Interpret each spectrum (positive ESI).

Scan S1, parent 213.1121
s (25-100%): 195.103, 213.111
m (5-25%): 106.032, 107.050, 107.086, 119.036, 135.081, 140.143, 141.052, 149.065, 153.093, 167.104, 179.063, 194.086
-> Likely formula C11H16O4 ([M+H]+, ion C11H17O4+). Observed at 115 s.
Peak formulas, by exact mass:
107.050 C7H7O+
107.086 C8H11+
135.081 C9H11O+ (loss of C2H6O3)
195.103 C11H15O3+ (loss of H2O)
213.111 precursor

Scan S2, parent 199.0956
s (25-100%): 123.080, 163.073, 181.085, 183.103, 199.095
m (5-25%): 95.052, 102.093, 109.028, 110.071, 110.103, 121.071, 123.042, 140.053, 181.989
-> Likely formula C10H14O4 ([M+H]+, ion C10H15O4+). Observed at 115 s.

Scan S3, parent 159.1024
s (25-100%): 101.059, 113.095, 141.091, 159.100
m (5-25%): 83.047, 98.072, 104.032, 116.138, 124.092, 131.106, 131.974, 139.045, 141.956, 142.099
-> Likely formula C8H14O3 ([M+H]+, ion C8H15O3+). Observed at 116 s.
Structure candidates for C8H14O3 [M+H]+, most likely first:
5-Oxooctanoic acid, CCCC(=O)CCCC(=O)O: 0.13
other: 0.87
Peak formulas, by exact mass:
101.059 C5H9O2+ (loss of C3H6O)
113.095 C7H13O+ (loss of CH2O2)
131.106 C7H15O2+ (loss of CO)
141.091 C8H13O2+ (loss of H2O)
159.100 precursor

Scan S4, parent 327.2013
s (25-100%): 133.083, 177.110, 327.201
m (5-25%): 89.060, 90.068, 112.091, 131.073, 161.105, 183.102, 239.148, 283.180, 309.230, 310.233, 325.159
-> Tentative composition C14H31O8+. Observed at 117 s.

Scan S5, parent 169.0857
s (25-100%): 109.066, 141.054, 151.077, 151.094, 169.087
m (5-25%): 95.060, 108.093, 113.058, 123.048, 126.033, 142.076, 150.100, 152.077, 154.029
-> Likely formula C9H12O3 ([M+H]+, ion C9H13O3+). Observed at 117 s.

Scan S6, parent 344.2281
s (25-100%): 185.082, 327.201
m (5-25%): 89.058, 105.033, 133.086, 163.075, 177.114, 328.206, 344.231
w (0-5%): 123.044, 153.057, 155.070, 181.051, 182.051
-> Likely heptaethylene glycol, OCCOCCOCCOCCOCCOCCOCCO (C14H30O8, [M+NH4]+). Observed at 118 s.
Structure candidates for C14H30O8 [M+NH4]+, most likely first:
heptaethylene glycol, OCCOCCOCCOCCOCCOCCOCCO: 0.77
other: 0.23
Peak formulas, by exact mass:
105.033 C7H5O+
133.086 C6H13O3+ from *CCOCCOCCO
163.075 C10H11O2+
185.082 C9H13O4+
327.201 C14H31O8+ (loss of NH3)
344.231 precursor

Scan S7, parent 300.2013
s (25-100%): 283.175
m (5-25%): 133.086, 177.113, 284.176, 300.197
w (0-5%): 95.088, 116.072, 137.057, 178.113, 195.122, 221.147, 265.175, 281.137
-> Neutral losses: NH3 to 283.175. Observed at 118 s.

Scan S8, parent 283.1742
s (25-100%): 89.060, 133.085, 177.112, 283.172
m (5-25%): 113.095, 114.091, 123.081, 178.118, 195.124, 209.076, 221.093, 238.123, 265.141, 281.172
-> Low-mass fragments fit 123.081 C8H11O+, 89.060 C4H9O2+. Observed at 118 s.

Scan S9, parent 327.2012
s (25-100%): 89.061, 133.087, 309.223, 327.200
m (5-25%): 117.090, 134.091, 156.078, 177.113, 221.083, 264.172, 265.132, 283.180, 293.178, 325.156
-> [M+H]+ of C14H30O8; best candidate, uncertain: heptaethylene glycol, OCCOCCOCCOCCOCCOCCOCCO. Observed at 119 s.

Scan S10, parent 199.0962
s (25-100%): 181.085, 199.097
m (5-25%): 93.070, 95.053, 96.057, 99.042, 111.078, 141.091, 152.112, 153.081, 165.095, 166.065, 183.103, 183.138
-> Likely formula C10H14O4 ([M+H]+, ion C10H15O4+). Observed at 119 s.
Structure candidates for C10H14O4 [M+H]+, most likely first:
3,4,5-Trimethoxybenzyl alcohol, COc1cc(CO)cc(OC)c1OC: 0.13
CC1(C)C=C2C(=O)CCCC2(O)OO1: 0.04
other: 0.83
Peak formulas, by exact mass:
93.070 C7H9+
141.091 C8H13O2+ (loss of C2H2O2)
181.085 C10H13O3+ (loss of H2O)
199.097 precursor

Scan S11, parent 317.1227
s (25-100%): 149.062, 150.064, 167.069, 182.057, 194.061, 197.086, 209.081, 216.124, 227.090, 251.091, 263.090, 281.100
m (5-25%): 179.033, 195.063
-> Tentative composition C14H21O8+. Possibly formed in the source. Observed at 120 s.

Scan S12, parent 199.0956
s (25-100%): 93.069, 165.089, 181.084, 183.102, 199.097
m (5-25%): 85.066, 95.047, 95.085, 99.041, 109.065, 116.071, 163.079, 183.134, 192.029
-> Tentative composition C10H15O4+. Observed at 121 s.

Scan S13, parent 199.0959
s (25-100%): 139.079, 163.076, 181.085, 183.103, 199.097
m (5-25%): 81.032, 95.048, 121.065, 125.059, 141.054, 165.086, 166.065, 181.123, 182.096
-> Likely formula C10H14O4 ([M+H]+, ion C10H15O4+). Observed at 122 s.
Peak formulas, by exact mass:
95.048 C6H7O+
121.065 C8H9O+ (loss of C2H6O3)
125.059 C7H9O2+ (loss of C3H6O2)
141.054 C7H9O3+ (loss of C3H6O)
163.076 C10H11O2+ (loss of 2 H2O)
181.085 C10H13O3+ (loss of H2O)
199.097 precursor

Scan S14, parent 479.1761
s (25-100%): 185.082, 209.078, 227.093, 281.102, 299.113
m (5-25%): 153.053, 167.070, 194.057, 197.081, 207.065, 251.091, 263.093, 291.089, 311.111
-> Likely Kelampayoside A, COc1cc(OC2OC(COC3OCC(O)(CO)C3O)C(O)C(O)C2O)cc(OC)c1OC or a close isomer (C20H30O13, [M+H]+). Class: Organooxygen compounds. Observed at 123 s.
Structure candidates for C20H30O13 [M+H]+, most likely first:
Kelampayoside A, COc1cc(OC2OC(COC3OCC(O)(CO)C3O)C(O)C(O)C2O)cc(OC)c1OC: 0.23
COc1cc(OC2OC(COC3OCC(O)C(O)C3O)C(O)C(O)C2O)cc(OC)c1OC: 0.03
other: 0.74
Peak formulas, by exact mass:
167.070 C9H11O3+
185.082 C9H13O4+
194.057 C10H10O4+•
197.081 C10H13O4+
207.065 C11H11O4+
227.093 C11H15O5+
251.091 C13H15O5+
263.093 C14H15O5+
281.102 C14H17O6+
299.113 C14H19O7+
311.111 C15H19O7+

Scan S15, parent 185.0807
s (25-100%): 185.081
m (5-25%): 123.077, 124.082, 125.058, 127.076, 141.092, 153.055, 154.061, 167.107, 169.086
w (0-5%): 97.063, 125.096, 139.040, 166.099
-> Composition C9H13O4+; not identified further. Possibly formed in the source. Observed at 126 s.

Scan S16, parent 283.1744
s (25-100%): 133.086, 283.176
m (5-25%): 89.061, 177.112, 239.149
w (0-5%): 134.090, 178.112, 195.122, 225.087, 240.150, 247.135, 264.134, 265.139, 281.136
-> [M+H]+ of C12H26O7; best candidate, uncertain: Hexaethylene glycol, OCCOCCOCCOCCOCCOCCO. A better scan would help confirm this. Observed at 128 s.
Structure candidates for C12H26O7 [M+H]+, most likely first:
Hexaethylene glycol, OCCOCCOCCOCCOCCOCCO: 0.54
other: 0.46
Peak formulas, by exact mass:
89.061 C4H9O2+
133.086 C6H13O3+
177.112 C8H17O4+
195.122 C8H19O5+ (loss of C4H8O2)
239.149 C10H23O6+ (loss of C2H4O)
283.176 precursor

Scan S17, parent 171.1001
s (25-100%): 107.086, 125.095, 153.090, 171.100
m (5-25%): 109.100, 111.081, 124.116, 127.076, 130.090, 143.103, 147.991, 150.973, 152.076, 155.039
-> Neutral losses: H2O to 153.090, CH2O2 to 125.095. Low-mass fragments fit 107.086 C8H11+. Observed at 130 s.

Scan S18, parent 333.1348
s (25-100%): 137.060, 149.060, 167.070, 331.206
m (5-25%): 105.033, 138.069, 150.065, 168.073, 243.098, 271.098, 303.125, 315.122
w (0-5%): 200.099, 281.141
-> Tentative composition C18H21O6+. A better scan would help confirm this. Observed at 139 s.
Peak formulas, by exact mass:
105.033 C7H5O+
137.060 C8H9O2+
149.060 C9H9O2+
167.070 C9H11O3+
271.098 C16H15O4+ (loss of C2H6O2)
303.125 C17H19O5+ (loss of CH2O)
315.122 C18H19O5+ (loss of H2O)

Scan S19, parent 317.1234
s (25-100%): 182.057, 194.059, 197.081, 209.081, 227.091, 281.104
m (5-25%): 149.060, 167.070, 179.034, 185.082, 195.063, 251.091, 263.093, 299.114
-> Likely formula C14H20O8 ([M+H]+, ion C14H21O8+). Observed at 142 s.
Peak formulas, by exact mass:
149.060 C9H9O2+
167.070 C9H11O3+
182.057 C9H10O4+•
185.082 C9H13O4+
194.059 C10H10O4+•
197.081 C10H13O4+
209.081 C11H13O4+
227.091 C11H15O5+ (loss of C3H6O3)
251.091 C13H15O5+ (loss of CH6O3)
263.093 C14H15O5+ (loss of 3 H2O)
281.104 C14H17O6+ (loss of 2 H2O)
299.114 C14H19O7+ (loss of H2O)

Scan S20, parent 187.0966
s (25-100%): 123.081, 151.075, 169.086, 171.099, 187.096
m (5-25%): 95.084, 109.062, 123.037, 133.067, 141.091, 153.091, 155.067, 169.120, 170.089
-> Likely formula C9H14O4 ([M+H]+, ion C9H15O4+). Observed at 144 s.
Structure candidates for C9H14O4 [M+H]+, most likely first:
dihydroaspyrone, CC(O)CC1=CC(O)C(C)OC1=O: 0.07
2,4-dimethylhept-3-enedioic acid, CC(=CC(C)C(=O)O)CCC(=O)O: 0.04
other: 0.89
Peak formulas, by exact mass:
123.081 C8H11O+ (loss of CH2O2 + H2O)
141.091 C8H13O2+ (loss of CH2O2)
151.075 C9H11O2+ (loss of 2 H2O)
169.086 C9H13O3+ (loss of H2O)
187.096 precursor

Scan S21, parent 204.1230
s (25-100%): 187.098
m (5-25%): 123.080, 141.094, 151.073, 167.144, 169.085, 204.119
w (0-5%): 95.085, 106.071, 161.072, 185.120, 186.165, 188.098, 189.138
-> Likely formula C9H14O4 ([M+NH4]+, ion C9H18NO4+). A better scan would help confirm this. Observed at 146 s.
Peak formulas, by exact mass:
95.085 C7H11+
123.080 C8H11O+ (loss of CH7NO3)
169.085 C9H13O3+ (loss of H2O + NH3)
187.098 C9H15O4+ (loss of NH3)

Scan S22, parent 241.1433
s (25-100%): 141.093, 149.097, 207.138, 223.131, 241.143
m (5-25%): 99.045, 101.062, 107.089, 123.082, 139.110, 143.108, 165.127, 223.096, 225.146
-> Composition C13H21O4+; not identified further. Observed at 149 s.

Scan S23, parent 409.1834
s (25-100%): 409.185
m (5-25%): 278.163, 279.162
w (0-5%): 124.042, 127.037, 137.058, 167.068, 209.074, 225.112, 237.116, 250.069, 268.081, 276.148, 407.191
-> Tentative composition C19H30NaO8+. Another ion of the same compound would help confirm this. Observed at 150 s.
Peak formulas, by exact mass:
127.037 C4H8NaO3+
137.058 C6H10NaO2+
167.068 C7H12NaO3+
225.112 C12H17O4+
279.162 C16H23O4+
409.185 precursor

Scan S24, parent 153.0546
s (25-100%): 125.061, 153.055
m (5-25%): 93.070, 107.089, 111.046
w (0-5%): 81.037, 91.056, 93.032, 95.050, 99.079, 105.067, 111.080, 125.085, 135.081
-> Likely formula C8H8O3 ([M+H]+, ion C8H9O3+). A better scan would help confirm this. Observed at 151 s.
Structure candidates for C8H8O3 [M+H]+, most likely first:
3-Hydroxyphenylacetic acid, O=C(O)Cc1cccc(O)c1: 0.06
4-methoxy-3-methylcyclohexa-3,5-diene-1,2-dione, COC1=C(C)C(=O)C(=O)C=C1: 0.04
4-methoxy-3-methyl-5-methylidenecyclopent-3-ene-1,2-dione, C=C1C(=O)C(=O)C(C)=C1OC: 0.04
other: 0.86
Peak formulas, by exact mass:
95.050 C6H7O+ (loss of C2H2O2)
125.061 C7H9O2+ (loss of CO)
153.055 precursor

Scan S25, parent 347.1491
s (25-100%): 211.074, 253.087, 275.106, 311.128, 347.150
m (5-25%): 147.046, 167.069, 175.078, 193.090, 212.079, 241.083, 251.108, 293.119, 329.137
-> Likely formula C19H22O6 ([M+H]+, ion C19H23O6+). Observed at 154 s.
Peak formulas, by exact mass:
211.074 C14H11O2+
251.108 C17H15O2+ (loss of C2H8O4)
253.087 C16H13O3+ (loss of C3H10O3)
275.106 C19H15O2+ (loss of H8O4)
293.119 C19H17O3+ (loss of 3 H2O)
311.128 C19H19O4+ (loss of 2 H2O)
329.137 C19H21O5+ (loss of H2O)
347.150 precursor

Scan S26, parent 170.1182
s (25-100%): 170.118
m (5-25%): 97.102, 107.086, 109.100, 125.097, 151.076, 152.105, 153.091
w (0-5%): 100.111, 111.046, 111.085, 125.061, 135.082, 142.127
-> Composition C9H16NO2+; not identified further. A better scan would help confirm this. Observed at 157 s.
Peak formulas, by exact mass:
97.102 C7H13+ (loss of C2H3NO2)
107.086 C8H11+ (loss of CH5NO2)
125.061 C7H9O2+ (loss of C2H7N)
125.097 C8H13O+ (loss of CH3NO)
135.082 C9H11O+ (loss of H2O + NH3)
153.091 C9H13O2+ (loss of NH3)
170.118 precursor

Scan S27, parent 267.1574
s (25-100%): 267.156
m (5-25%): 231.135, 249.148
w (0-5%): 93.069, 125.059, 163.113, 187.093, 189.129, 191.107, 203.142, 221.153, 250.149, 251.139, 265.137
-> Neutral losses: H2O to 249.148, CH2O2 to 221.153, CH2O2 + H2O to 203.142. Ranked ion formulas (unconfirmed): C13H24NaO4+, score 0.09. Observed at 160 s.

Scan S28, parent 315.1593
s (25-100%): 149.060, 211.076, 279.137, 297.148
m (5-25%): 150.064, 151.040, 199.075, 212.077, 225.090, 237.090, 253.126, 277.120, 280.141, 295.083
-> Tentatively Oc1ccc2cc1Oc1ccc(cc1)CCC(O)CC(O)CC2 or a related isomer (C19H22O4, [M+H]+). Observed at 173 s.
Structure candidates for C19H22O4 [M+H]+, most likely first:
Oc1ccc2cc1Oc1ccc(cc1)CCC(O)CC(O)CC2: 0.16
Oc1ccc2cc1Oc1ccc(cc1)CCCCC(O)C(O)C2 (in silico): 0.04
Oc1ccc2cc1Oc1ccc(cc1)C(O)CCCC(O)CC2: 0.04
Oc1ccc2cc1Oc1ccc(cc1)C(O)CC(O)CCCC2: 0.03
other: 0.73
Peak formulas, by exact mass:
149.060 C9H9O2+
151.040 C8H7O3+
199.075 C13H11O2+
211.076 C14H11O2+
225.090 C15H13O2+ (loss of C4H10O2)
237.090 C16H13O2+ (loss of C3H10O2)
279.137 C19H19O2+ (loss of 2 H2O)
297.148 C19H21O3+ (loss of H2O)

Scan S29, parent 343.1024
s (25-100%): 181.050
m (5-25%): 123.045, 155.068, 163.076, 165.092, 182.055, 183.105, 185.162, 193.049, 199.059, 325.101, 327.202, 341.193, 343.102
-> Likely formula C15H18O9 ([M+H]+, ion C15H19O9+). Observed at 173 s.
Peak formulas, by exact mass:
123.045 C7H7O2+
163.076 C10H11O2+
165.092 C10H13O2+
181.050 C9H9O4+
193.049 C10H9O4+
199.059 C9H11O5+
343.102 precursor

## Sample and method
Source given for the study: Homo sapiens
Mass spectrometer: maXis
Preparation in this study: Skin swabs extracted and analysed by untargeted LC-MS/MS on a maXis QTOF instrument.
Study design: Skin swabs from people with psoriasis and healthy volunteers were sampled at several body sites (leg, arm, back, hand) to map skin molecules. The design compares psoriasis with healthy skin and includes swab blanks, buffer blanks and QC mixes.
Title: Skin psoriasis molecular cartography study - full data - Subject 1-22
Keywords: Skin, Psoriasis
